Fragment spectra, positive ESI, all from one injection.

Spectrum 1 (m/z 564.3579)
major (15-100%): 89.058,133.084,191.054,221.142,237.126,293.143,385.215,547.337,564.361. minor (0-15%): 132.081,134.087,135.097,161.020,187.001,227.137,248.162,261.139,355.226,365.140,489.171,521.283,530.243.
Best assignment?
Composition C24H54NO13+; not identified further. This scan alone may not settle the call. Retention time: 160 s.

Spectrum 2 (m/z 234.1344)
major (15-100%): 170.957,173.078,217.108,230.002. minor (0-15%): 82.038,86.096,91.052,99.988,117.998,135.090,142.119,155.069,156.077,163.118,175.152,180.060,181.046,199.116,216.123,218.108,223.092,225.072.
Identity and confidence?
Best ion formula, uncertain: C10H20NO5+. Retention time: 160 s.

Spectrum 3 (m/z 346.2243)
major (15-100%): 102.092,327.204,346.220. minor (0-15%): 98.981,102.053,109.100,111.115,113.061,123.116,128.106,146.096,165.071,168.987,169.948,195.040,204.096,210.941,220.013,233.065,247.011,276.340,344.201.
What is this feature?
Best ion formula, uncertain: C17H32NO6+. The call may need more than this one scan. Retention time: 135 s.
Peak formulas, by exact mass: m/z 102.092 C5H12NO+ | m/z 109.100 C8H13+ | m/z 123.116 C9H15+ | m/z 146.096 C10H12N+ | m/z 165.071 C13H9+ | m/z 327.204 C17H29NO5+• | m/z 346.220 C17H32NO6+ (precursor)
Possible structures for C17H31NO6 [M+H]+ (probability): CC1(C)CC(O)CC(C)(C)N1CCOC(=O)CCC(=O)OCCO (in silico) 0.10 | COC(=O)CC(OCCN1C(C)(C)CC(O)CC1(C)C)C(=O)OC 0.03 | not listed 0.87

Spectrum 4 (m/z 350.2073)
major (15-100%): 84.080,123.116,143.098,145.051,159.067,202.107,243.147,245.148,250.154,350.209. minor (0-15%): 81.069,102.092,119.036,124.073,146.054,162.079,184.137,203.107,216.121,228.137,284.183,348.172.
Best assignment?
By mass alone: 123.116 C9H15+, 102.092 C5H12NO+, 81.069 C6H9+. No confident formula. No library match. Retention time: 154 s.

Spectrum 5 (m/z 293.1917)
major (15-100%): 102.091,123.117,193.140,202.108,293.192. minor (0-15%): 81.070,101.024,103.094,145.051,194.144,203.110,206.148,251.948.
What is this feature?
By mass alone: 123.117 C9H15+, 81.070 C6H9+. No confident formula. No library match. Retention time: 146 s.

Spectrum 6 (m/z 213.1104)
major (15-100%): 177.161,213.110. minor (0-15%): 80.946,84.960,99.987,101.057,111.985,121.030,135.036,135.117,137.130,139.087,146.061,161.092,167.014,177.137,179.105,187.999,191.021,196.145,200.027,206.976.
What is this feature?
By mass alone: 139.087 C7H11N2O+. No confident formula. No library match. Retention time: 166 s.

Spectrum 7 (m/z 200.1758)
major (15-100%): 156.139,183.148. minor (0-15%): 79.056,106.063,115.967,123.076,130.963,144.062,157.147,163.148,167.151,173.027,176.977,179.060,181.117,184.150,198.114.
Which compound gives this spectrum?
Best ion formula, uncertain: C10H22N3O+. This ion alone may not settle the call. Retention time: 174 s.
Peak formulas, by exact mass: m/z 156.139 C9H18NO+ (CH4N2 lost) | m/z 183.148 C10H19N2O+ (NH3 lost)

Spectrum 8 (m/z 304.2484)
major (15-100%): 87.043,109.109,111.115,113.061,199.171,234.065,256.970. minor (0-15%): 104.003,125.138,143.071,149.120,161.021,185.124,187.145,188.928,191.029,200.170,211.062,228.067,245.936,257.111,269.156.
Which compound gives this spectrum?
Best ion formula, uncertain: C16H34NO4+. Much of the strong signal is not assigned to this ion. Retention time: 65 s.

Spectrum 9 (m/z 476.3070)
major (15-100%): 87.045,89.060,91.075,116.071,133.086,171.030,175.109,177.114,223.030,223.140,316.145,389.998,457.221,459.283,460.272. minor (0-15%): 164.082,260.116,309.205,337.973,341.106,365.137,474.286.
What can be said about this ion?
Best ion formula, uncertain: C20H46NO11+. Retention time: 149 s.

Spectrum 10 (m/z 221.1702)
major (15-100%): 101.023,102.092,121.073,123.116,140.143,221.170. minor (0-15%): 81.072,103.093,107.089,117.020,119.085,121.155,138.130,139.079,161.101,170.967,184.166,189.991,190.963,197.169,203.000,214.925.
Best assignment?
By mass alone: 102.092 C5H12NO+. No confident formula. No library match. Retention time: 142 s.

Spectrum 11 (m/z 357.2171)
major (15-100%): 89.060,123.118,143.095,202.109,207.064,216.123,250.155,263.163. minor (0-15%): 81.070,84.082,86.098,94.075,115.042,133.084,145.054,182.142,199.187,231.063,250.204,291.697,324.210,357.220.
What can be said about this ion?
By mass alone: 89.060 C4H9O2+, 84.082 C5H10N+, 81.070 C6H9+. Commonly read as 89.060 (polyethylene glycol unit), though other structures fit. Ranked ion formulas (unconfirmed): C21H29N2O3+ 0.37. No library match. Retention time: 161 s.

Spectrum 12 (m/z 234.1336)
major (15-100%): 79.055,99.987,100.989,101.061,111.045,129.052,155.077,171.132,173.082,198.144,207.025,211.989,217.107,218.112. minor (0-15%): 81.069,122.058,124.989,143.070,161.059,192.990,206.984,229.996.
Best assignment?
Best ion formula, uncertain: C10H20NO5+. Retention time: 58 s.

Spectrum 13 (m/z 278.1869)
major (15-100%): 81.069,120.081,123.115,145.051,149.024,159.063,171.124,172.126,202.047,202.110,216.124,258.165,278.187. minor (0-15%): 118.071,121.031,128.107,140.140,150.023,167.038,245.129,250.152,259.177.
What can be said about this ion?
By mass alone: 128.107 C7H14NO+, 120.081 C8H10N+, 81.069 C6H9+. Commonly read as 120.081 (phenylalanine immonium), though other structures fit. No confident formula. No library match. Retention time: 152 s.

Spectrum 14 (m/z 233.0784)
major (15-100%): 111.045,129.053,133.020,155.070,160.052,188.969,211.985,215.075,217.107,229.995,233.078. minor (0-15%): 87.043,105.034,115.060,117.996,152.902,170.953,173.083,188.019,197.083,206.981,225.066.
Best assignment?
Neutral losses: C2H7N to 188.019. By mass alone: 87.043 C4H7O2+. No confident formula. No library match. Retention time: 63 s.

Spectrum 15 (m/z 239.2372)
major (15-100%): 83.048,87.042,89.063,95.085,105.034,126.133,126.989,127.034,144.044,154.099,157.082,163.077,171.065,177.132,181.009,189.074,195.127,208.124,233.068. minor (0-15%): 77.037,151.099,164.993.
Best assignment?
Best ion formula, uncertain: C16H31O+. Retention time: 111 s.

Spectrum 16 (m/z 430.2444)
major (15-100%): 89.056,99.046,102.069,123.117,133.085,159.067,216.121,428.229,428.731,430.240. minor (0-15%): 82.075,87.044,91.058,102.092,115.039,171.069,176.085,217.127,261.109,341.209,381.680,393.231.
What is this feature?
By mass alone: 123.117 C9H15+, 115.039 C5H7O3+, 102.092 C5H12NO+, 87.044 C4H7O2+. No confident formula. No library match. Retention time: 162 s.

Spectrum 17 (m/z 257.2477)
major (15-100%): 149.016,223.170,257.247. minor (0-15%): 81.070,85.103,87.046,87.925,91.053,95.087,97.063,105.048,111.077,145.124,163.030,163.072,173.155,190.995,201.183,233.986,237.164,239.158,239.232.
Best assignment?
Best ion formula, uncertain: C16H33O2+. Retention time: 135 s.

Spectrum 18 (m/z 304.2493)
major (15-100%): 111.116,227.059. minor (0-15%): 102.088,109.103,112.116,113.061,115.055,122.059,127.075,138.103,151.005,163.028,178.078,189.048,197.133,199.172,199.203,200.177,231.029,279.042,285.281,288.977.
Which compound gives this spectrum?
Best ion formula, uncertain: C16H34NO4+. This scan alone may not settle the call. Retention time: 115 s.

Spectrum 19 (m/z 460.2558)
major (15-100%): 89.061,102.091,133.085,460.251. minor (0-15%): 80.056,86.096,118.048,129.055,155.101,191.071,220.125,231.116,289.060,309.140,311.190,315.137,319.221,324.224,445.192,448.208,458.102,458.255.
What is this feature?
By mass alone: 86.096 C5H12N+. Commonly read as 86.096 (leucine or isoleucine immonium), though other structures fit. No confident formula. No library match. Retention time: 161 s.

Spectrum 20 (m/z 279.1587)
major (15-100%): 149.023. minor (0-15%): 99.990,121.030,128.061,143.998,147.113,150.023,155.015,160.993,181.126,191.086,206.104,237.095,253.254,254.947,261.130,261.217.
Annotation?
C16H23O4+; most likely C16H22O4 as [M+H]+. No structure assigned. Likely class: Benzene and substituted derivatives. Retention time: 103 s.
Peak formulas, by exact mass: m/z 149.023 C8H5O3+ | m/z 191.086 C15H11+ (CH12O4 lost)
Possible structures for C16H22O4 [M+H]+ (probability): Dibutyl phthalate, CCCCOC(=O)c1ccccc1C(=O)OCCCC 0.34 | Diisobutyl phthalate, CC(C)COC(=O)c1ccccc1C(=O)OCC(C)C 0.04 | not listed 0.62

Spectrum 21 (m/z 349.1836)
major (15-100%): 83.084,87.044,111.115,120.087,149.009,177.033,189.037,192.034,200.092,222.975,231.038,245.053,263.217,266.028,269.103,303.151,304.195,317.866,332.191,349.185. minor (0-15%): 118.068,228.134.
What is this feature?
Best ion formula, uncertain: C14H30NaO8+. This ion alone may not settle the call. Much of the strong signal is not assigned to this ion. Retention time: 149 s.

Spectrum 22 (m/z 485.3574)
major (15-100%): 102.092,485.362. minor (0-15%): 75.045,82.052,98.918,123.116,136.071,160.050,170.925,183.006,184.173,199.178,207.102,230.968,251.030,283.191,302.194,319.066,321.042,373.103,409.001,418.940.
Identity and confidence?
Best ion formula, uncertain: C26H49N2O6+. This scan alone may not settle the call. Retention time: 139 s.

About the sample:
Mass spectrometer: maXis
Sample metadata: method: RP C18 LC-MS/MS positive, maXis qTOF; run type: blank
Dataset: AMG 500 antibiotics 09222016
Keywords: Fecal, American Gut, antibiotic
MassIVE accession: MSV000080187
